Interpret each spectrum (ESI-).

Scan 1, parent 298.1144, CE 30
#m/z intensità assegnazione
118.0509 100 C4H8NO3-
96.9695 17
74.0247 13 C2H4NO2-
ID: Ion C10H20NO9-, likely [M+HCOO]- of C9H19NO7; structure open. Retention time: 0.6 min.
Candidates for C9H19NO7 [M+HCOO]-, with the chance of each: CC(O)C(N)C(=O)OCC(O)C(O)C(O)CO (in silico), p=0.16; something else, p=0.84

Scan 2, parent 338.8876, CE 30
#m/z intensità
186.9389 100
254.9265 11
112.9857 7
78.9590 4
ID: Likely inorganic or metal-containing ion. Retention time: 0.6 min.

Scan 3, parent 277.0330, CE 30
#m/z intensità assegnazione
96.9695 100 H2O4P-
78.9590 7 O3P-
ID: The ion is C6H14O10P-. Class: Organic phosphoric acids and derivatives. Retention time: 0.6 min.
Candidates, with the chance of each: Xylitol 5-phosphate, O=P(O)(O)OCC(O)C(O)C(O)CO as [M+HCOO]-, p=0.30; O=P(O)(O)OC(O)C(O)C(O)C(O)C(O)CO as [M-H]-, p=0.11; something else, p=0.59

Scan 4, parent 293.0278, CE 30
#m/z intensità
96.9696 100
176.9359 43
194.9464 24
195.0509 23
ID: Likely inorganic or metal-containing ion. The spectrum may be mixed. Retention time: 0.6 min.

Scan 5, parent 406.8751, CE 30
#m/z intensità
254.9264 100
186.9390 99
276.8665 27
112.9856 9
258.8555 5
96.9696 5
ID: Likely inorganic or metal-containing ion. Retention time: 0.6 min.

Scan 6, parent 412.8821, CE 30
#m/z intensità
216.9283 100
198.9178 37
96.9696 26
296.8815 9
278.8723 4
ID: Likely inorganic or metal-containing ion. Retention time: 0.6 min.

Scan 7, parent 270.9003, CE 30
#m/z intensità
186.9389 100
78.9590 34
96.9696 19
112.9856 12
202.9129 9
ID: Likely inorganic or metal-containing ion. Retention time: 0.6 min.

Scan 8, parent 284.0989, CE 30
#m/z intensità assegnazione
104.0353 100 C3H6NO3-
96.9696 23
198.9181 12
74.0248 7 C2H4NO2-
220.8996 6
164.9573 4
164.0388 4
216.9285 4
78.9591 4
238.9104 3
ID: Ion formula probably C9H18NO9-. Retention time: 0.6 min.
Candidates for C9H19NO9 [M-H]-, with the chance of each: NC(CO)C(=O)OC(O)C(O)C(O)C(O)C(O)CO (in silico), p=0.16; something else, p=0.84

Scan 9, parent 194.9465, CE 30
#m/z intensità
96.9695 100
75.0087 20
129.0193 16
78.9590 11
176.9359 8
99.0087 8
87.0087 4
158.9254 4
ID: Likely salt cluster ion: C2H5O6PK-. Retention time: 0.6 min.

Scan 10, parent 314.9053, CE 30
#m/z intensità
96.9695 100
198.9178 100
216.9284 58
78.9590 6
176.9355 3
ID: Likely inorganic or metal-containing ion. Retention time: 0.6 min.

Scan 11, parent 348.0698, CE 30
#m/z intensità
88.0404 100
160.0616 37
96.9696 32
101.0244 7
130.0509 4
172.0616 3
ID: Tentative formulas, best first: C9H19NO11P-, score 0.58. Under C9H19NO11P-: assigned ions: 160.0616 C6H10NO4-, 101.0244 C4H5O3-, 96.9696 H2O4P-, 88.0404 C3H6NO2-. Retention time: 0.6 min.

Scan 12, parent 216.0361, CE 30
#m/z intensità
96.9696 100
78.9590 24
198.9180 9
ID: Ion C5H12O7P-, likely [M-H]- of C5H13O7P; structure open. What was isolated is the M+1 isotope of that ion. Retention time: 0.6 min.

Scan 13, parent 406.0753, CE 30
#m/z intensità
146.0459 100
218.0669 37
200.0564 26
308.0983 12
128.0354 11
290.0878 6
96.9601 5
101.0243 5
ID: Mass differences fit H3PO4 to 308.0983. Fragments with one fitting formula: 146.0459 C5H8NO4-, 128.0354 C5H6NO3-. Retention time: 0.6 min.

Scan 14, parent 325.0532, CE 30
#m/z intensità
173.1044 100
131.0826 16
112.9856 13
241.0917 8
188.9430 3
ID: Tentative formulas, best first: C13H14ClN4O2S-, score 0.20. Retention time: 0.6 min.

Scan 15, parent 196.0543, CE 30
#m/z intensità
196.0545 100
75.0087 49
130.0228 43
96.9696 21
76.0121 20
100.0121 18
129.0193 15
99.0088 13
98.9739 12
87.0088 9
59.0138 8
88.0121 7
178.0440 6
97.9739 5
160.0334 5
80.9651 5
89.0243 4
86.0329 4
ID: The ion is C6H11O7-. What was isolated is the M+1 isotope of that ion. Retention time: 0.6 min.

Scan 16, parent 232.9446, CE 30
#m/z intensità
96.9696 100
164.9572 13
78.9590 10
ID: Likely inorganic or metal-containing ion. Retention time: 0.6 min.

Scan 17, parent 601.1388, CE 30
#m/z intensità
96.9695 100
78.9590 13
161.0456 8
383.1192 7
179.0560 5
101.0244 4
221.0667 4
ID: Tentative formulas, best first: C18H34O20P-, score 0.88. The first would be C18H35O20P as [M-H]-. Under C18H34O20P-: main product ions: 383.1192 C14H23O12-, 179.0560 C6H11O6-, 161.0456 C6H9O5-, 101.0244 C4H5O3-, 96.9695 H2O4P-, 78.9590 O3P-. Retention time: 0.6 min.

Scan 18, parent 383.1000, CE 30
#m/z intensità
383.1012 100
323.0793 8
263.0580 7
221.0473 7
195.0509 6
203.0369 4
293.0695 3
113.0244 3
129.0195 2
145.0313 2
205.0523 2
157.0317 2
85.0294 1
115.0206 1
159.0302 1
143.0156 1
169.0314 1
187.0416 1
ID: Mass differences fit C2H4O2 to 323.0793, C6H10O5 to 221.0473, C6H12O6 to 203.0369. Fragments with one fitting formula: 159.0302 C6H7O5-, 129.0195 C5H5O4-, 113.0244 C5H5O3-, 85.0294 C4H5O2-. Retention time: 0.6 min.

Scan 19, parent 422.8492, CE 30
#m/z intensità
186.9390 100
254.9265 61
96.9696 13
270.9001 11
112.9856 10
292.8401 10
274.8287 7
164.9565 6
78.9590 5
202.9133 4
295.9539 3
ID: Likely inorganic or metal-containing ion. Retention time: 0.6 min.

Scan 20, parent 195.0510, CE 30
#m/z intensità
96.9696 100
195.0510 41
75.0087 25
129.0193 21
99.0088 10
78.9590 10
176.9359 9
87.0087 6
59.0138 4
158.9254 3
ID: [M-H]- of C6H12O7; probably Gluconic acid, O=C(O)C(O)C(O)C(O)C(O)CO or a near isomer. Some main peaks are unassigned, so the spectrum may be mixed. The spectrum may be mixed. Retention time: 0.6 min.

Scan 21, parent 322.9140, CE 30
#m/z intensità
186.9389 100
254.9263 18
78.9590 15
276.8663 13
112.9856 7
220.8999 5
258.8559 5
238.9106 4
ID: Likely inorganic or metal-containing ion. Retention time: 0.6 min.

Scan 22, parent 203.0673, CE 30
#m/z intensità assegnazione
74.0247 100 C2H4NO2-
128.0354 68 C5H6NO3- (loss of C2H5NO2)
159.0776 67 C6H11N2O3- (loss of CO2)
185.0568 66 C7H9N2O4- (loss of H2O)
203.0674 55 precursor
115.0877 36 C5H11N2O- (loss of C2O4)
141.0670 29 C6H9N2O2- (loss of CH2O3)
102.0561 26 C4H8NO2-
73.0407 22 C2H5N2O-
146.0462 8 C5H8NO4- (loss of C2H3NO)
88.0403 5 C3H6NO2-
87.0565 4 C3H7N2O-
131.0463 4
100.0405 3
123.0560 3
ID: [M-H]- of C7H12N2O5; probably glycyl-glutamate, NCC(=O)NC(CCC(=O)O)C(=O)O or a near isomer. Class: Carboxylic acids and derivatives. Retention time: 0.6 min.
Candidates for C7H12N2O5 [M-H]-, with the chance of each: glycyl-glutamate, NCC(=O)NC(CCC(=O)O)C(=O)O, p=0.77; something else, p=0.23

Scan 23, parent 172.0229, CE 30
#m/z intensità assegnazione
104.0353 100 C3H6NO3- (loss of CHNaO2)
131.0826 13
74.0247 8 C2H4NO2- glycinate
ID: [M-H+HCOONa]- of C3H7NO3, probably SERINE, NC(CO)C(=O)O. Class: Carboxylic acids and derivatives. This ion alone may not settle the call. Retention time: 0.6 min.

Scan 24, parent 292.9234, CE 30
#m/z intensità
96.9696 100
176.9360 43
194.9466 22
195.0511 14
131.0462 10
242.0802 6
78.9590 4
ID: Likely inorganic or metal-containing ion. Retention time: 0.6 min.

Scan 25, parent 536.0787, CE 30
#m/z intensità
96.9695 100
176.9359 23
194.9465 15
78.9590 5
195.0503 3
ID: Likely inorganic or metal-containing ion. Retention time: 0.6 min.

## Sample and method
Sample origin: Lacticaseibacillus casei
Acquired on: Thermo Orbitrap Exploris 120
Genotype: wild type
Medium: MRS
Material: bacterial cells
Method: negative ion mode, reversed phase
Dose: 1.5 mM
Time: 2 hours
Treatment: hydrogen peroxide oxidative stress
Title: Study on the metabolic pathways of evolutionary Lacticaseibacillus casei and wild-type Lacticaseibacillus casei under oxidative stress
